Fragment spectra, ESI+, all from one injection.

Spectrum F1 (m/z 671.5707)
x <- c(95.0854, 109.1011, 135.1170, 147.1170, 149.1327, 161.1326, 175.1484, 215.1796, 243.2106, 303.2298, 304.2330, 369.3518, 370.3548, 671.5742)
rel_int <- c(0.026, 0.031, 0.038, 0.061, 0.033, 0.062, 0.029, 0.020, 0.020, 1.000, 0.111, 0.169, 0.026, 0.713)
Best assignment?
Tentatively the lipid CE 18:2 (C45H76O2, [M+Na]+). Estimated probability 0.57. Retention 28.2 min.
Peak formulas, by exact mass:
147.1170 C11H15+
161.1326 C12H17+
303.2298 C18H32NaO2+
369.3518 C27H45+
671.5742 C45H76NaO2+ precursor

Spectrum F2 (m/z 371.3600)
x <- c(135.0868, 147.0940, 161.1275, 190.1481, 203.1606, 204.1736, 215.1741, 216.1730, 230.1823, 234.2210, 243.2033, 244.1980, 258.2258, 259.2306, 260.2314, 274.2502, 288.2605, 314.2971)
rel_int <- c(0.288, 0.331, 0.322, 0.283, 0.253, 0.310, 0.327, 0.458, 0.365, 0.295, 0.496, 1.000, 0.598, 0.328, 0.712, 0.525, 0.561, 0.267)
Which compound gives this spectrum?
Unassigned. Retention 28.2 min.

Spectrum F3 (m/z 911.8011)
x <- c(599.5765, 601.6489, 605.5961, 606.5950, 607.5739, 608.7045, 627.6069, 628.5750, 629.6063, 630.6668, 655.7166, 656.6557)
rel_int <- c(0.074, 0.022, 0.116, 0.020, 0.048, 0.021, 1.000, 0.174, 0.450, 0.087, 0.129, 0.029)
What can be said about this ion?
C57H108NaO6+; most likely C57H108O6 as [M+Na]+. No structure assigned. Likely class: Glycerolipids. A better scan would help confirm this. Estimated probability 0.81. Retention 28.9 min.
Peak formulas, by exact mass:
629.6063 C39H81O5+

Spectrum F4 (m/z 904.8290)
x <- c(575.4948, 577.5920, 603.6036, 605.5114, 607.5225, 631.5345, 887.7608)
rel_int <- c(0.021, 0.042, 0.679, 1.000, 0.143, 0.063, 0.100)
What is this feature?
C57H110NO6+; most likely C57H106O6 as [M+NH4]+. No structure assigned. Estimated probability 0.72. Retention 28.5 min.
Peak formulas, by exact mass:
577.5920 C39H77O2+
605.5114 C38H69O5+

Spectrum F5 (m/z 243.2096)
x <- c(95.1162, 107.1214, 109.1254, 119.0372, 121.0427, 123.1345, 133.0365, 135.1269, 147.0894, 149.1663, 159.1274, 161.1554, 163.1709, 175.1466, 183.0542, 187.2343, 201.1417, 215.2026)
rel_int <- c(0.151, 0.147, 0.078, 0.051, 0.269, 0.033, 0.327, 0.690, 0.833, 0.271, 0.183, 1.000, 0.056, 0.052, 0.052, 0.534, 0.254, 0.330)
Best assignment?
Ion formula C18H27+; adduct and structure open. A better scan would help confirm this. Much of the strong signal is not assigned to this ion. Retention 28.3 min.

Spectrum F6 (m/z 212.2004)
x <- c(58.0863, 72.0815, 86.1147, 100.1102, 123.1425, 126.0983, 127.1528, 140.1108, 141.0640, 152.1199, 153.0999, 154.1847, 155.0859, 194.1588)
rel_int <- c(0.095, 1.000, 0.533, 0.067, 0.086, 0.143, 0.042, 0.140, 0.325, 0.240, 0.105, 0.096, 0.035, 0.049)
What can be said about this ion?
Ion formula probably C13H26NO+. Much of the strong signal is not assigned to this ion. Retention 28.7 min.

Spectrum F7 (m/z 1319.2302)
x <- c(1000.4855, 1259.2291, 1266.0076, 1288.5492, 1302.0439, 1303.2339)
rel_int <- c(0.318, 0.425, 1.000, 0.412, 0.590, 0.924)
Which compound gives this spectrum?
Ion formula probably C90H160NO4+. This ion alone may not settle the call. Much of the strong signal is not assigned to this ion. Retention 28.8 min.

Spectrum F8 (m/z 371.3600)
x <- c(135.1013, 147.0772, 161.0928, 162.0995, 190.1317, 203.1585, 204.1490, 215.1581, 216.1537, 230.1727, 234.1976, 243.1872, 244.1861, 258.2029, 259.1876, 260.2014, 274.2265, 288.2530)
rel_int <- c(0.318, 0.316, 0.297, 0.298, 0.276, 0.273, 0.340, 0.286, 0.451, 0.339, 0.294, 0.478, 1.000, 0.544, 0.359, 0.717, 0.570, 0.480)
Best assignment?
Fragments with one fitting formula: 135.1013 C6H15O3+. Retention 28.7 min.

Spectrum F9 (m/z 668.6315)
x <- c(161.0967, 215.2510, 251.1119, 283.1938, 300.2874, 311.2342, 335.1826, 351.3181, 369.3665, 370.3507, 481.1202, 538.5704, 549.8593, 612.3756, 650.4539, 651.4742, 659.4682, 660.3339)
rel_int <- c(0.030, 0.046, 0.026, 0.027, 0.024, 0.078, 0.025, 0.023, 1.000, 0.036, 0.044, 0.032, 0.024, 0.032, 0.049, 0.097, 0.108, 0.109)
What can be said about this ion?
Ion formula probably C45H82NO2+. Much of the strong signal is not assigned to this ion. Retention 28.8 min.

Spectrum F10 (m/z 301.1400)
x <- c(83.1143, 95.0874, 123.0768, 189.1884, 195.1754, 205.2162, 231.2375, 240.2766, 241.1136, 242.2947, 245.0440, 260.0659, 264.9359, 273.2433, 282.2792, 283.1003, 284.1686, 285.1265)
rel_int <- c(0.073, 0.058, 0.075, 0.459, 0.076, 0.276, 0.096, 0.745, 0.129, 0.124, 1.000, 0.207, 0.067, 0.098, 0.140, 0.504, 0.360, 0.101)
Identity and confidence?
Ion formula probably C16H22NaO4+. A better scan would help confirm this. Retention 28.5 min.

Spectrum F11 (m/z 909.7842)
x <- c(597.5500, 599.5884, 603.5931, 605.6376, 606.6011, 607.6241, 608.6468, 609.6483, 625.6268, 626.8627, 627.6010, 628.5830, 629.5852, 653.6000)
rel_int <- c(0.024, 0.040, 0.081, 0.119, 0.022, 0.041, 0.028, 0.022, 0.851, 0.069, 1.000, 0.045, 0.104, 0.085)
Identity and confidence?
Ion formula C57H106NaO6+; adduct and structure open. A better scan would help confirm this. Retention 28.4 min.

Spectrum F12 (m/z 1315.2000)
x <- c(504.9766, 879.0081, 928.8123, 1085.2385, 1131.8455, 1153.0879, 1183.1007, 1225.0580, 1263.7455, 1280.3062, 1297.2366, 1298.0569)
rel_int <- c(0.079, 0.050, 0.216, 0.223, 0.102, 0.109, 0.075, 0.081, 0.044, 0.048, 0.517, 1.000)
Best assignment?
Ion formula C90H156NO4+; adduct and structure open. This ion alone may not settle the call. Retention 28.3 min.

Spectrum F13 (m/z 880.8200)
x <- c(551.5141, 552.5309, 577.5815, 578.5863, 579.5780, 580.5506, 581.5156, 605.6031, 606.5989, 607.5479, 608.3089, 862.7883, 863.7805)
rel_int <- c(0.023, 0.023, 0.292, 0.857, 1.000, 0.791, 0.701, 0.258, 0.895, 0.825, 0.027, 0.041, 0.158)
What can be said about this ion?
Ion formula probably C55H108NO6+. What was isolated is the M+2 isotope of that ion. Retention 28.4 min.

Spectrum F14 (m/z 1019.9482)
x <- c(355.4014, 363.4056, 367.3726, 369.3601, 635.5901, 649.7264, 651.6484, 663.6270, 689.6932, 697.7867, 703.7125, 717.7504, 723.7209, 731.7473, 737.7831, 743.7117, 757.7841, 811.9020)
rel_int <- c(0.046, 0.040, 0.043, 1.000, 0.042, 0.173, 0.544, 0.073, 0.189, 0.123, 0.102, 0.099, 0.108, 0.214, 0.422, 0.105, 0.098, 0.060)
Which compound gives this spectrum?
Ion formula probably C72H123O2+. A better scan would help confirm this. Retention 28.8 min.

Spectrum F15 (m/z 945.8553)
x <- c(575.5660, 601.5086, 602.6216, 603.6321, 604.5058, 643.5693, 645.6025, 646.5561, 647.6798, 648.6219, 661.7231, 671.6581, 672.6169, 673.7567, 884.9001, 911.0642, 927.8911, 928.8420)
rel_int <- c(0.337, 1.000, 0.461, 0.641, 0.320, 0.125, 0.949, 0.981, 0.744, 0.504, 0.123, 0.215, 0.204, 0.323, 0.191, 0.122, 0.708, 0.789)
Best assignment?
Ion formula probably C59H113N2O6+. This ion alone may not settle the call. Estimated probability 0.68. Retention 28.4 min.
Peak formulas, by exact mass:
601.5086 C38H67NO4+•
602.6216 C41H80NO+
604.5058 C38H68O5+•
643.5693 C42H75O4+
645.6025 C39H81O6+
646.5561 C41H74O5+•
647.6798 C43H87N2O+
661.7231 C46H93O+
673.7567 C48H97+

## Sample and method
Instrument: LTQ Velos ETD
Method: LC-MS/MS lipidomics positive mode
Run type: pooled QC
Data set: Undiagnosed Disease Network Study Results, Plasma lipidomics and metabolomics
